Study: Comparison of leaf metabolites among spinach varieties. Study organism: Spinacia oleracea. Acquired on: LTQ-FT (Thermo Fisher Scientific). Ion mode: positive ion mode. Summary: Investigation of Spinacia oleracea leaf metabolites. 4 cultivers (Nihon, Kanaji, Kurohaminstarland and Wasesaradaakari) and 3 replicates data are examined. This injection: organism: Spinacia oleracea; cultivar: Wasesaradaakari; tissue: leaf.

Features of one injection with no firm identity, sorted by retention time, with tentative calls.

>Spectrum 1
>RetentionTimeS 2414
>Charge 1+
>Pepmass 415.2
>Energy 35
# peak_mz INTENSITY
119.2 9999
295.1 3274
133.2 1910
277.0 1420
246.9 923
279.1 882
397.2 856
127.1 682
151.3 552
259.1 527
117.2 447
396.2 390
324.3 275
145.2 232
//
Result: Best ion formula, uncertain: C24H31O6+. This spectrum alone may not be enough to confirm it.

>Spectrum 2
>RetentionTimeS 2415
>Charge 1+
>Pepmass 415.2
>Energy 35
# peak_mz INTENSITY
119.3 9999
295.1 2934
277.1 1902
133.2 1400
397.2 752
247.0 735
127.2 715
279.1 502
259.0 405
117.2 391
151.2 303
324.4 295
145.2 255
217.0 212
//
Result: Best ion formula, uncertain: C24H31O6+. This spectrum alone may not be enough to confirm it.

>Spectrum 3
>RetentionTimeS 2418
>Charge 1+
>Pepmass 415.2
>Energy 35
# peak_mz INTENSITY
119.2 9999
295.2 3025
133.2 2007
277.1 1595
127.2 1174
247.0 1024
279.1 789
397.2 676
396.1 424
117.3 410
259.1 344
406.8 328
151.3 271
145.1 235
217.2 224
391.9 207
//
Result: Best ion formula, uncertain: C24H31O6+. This spectrum alone may not be enough to confirm it.

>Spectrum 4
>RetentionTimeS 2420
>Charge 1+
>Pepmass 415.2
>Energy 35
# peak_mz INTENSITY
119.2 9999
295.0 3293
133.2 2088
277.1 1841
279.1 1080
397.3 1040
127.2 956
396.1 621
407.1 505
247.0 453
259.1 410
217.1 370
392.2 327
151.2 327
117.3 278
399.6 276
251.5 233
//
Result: Best ion formula, uncertain: C24H31O6+. This spectrum alone may not be enough to confirm it.

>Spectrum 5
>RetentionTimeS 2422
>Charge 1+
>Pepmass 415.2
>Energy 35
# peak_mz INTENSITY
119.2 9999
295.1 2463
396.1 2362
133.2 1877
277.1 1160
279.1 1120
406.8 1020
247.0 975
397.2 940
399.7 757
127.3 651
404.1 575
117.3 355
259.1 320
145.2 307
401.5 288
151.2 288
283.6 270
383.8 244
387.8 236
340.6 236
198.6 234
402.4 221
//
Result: Best ion formula, uncertain: C24H31O6+. This spectrum alone may not be enough to confirm it.

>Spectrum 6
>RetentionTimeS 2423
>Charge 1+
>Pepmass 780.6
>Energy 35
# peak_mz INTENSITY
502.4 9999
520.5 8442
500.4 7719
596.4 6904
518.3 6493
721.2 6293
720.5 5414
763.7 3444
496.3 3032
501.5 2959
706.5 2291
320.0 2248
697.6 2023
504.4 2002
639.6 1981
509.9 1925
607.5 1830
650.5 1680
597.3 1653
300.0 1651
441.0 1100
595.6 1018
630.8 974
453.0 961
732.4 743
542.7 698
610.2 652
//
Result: Best ion formula, uncertain: C44H79NO8P+. This spectrum alone may not be enough to confirm it.

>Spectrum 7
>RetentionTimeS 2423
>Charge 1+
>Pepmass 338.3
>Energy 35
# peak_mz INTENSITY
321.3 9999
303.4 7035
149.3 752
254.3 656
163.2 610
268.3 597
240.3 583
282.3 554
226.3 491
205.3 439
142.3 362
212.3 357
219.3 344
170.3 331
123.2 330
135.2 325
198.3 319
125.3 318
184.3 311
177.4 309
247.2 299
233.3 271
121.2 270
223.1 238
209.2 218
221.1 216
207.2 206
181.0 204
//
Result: Best ion formula, uncertain: C22H44NO+. This spectrum alone may not be enough to confirm it.

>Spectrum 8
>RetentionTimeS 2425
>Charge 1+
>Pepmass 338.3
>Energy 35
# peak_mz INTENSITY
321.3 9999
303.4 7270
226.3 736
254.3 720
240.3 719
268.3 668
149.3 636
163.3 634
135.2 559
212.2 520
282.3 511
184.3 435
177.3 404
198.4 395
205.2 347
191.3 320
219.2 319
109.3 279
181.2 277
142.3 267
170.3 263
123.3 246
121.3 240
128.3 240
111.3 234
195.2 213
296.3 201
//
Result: Best ion formula, uncertain: C22H44NO+. This spectrum alone may not be enough to confirm it. Estimated probability 0.83.

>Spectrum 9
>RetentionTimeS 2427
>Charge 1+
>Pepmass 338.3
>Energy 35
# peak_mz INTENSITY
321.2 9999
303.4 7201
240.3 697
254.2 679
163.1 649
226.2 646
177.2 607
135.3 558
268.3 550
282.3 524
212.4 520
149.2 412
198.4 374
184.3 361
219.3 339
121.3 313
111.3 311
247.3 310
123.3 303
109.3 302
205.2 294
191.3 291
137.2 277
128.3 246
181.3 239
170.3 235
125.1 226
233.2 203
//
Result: Best ion formula, uncertain: C22H44NO+. This spectrum alone may not be enough to confirm it.

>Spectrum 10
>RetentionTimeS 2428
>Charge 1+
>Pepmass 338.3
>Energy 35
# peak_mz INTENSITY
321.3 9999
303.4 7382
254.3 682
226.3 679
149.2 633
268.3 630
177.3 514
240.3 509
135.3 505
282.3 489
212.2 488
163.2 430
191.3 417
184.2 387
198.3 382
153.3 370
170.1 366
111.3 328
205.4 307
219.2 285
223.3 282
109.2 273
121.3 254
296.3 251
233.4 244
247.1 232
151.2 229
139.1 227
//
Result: Best ion formula, uncertain: C22H44NO+. This spectrum alone may not be enough to confirm it.

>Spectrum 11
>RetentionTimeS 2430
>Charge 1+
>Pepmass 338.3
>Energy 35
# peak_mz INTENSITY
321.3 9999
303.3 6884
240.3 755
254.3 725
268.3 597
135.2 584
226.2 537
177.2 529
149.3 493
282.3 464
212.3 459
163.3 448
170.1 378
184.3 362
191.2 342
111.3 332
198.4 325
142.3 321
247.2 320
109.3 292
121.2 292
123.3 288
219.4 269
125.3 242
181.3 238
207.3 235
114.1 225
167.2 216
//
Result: Best ion formula, uncertain: C22H44NO+. This spectrum alone may not be enough to confirm it.

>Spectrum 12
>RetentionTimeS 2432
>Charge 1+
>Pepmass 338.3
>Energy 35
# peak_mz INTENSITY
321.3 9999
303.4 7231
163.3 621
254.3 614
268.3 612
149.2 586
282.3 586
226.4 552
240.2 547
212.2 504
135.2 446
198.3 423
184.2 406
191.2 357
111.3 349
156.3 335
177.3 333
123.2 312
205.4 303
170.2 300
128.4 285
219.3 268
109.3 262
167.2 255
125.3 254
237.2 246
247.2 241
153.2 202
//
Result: Best ion formula, uncertain: C22H44NO+. This spectrum alone may not be enough to confirm it.

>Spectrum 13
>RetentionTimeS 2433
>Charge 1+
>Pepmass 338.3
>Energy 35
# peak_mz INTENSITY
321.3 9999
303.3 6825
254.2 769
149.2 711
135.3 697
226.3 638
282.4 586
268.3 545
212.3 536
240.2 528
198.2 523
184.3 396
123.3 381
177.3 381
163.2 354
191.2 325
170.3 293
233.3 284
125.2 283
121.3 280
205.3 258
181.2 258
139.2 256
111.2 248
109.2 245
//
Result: Best ion formula, uncertain: C22H44NO+. This spectrum alone may not be enough to confirm it.

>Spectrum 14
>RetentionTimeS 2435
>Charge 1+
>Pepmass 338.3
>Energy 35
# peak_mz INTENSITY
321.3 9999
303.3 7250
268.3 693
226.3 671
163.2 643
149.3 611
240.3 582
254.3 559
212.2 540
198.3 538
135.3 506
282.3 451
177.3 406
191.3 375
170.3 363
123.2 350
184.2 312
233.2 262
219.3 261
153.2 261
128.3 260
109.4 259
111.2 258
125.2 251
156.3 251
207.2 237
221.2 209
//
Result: Best ion formula, uncertain: C22H44NO+. This spectrum alone may not be enough to confirm it.

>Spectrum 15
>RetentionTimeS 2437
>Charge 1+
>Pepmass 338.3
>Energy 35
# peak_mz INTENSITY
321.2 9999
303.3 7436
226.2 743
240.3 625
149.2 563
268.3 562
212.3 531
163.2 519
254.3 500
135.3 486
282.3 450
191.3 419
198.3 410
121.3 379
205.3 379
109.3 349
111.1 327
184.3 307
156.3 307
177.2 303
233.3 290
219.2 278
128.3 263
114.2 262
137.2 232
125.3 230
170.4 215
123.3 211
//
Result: Best ion formula, uncertain: C22H44NO+. This spectrum alone may not be enough to confirm it.

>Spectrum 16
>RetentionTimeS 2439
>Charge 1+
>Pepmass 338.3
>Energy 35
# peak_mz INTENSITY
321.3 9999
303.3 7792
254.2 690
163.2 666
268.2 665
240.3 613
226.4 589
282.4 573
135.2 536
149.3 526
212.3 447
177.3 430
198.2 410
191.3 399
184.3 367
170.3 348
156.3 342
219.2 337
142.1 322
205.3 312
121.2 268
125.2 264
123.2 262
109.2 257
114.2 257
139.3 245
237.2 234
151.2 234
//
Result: Best ion formula, uncertain: C22H44NO+. This spectrum alone may not be enough to confirm it.

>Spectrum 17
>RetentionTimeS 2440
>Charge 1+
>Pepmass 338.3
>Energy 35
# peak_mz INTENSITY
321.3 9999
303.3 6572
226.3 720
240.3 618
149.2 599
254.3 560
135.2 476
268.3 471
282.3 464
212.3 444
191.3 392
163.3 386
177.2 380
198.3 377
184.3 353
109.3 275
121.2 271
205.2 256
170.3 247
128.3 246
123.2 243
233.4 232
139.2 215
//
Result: Best ion formula, uncertain: C22H44NO+. This spectrum alone may not be enough to confirm it.

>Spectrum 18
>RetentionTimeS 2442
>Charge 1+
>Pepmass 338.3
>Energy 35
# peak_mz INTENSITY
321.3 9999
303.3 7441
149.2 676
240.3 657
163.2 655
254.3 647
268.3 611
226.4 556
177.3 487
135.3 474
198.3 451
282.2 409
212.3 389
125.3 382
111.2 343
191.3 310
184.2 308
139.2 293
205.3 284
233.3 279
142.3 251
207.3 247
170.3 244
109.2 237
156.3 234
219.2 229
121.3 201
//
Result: Best ion formula, uncertain: C22H44NO+. This spectrum alone may not be enough to confirm it.

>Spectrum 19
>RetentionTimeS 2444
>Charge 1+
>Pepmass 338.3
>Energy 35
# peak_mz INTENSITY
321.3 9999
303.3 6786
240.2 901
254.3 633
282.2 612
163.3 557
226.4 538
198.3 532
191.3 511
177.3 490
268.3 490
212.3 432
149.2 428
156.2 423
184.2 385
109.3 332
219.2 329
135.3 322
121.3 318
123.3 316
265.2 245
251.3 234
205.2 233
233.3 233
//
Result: Best ion formula, uncertain: C22H44NO+. This spectrum alone may not be enough to confirm it.
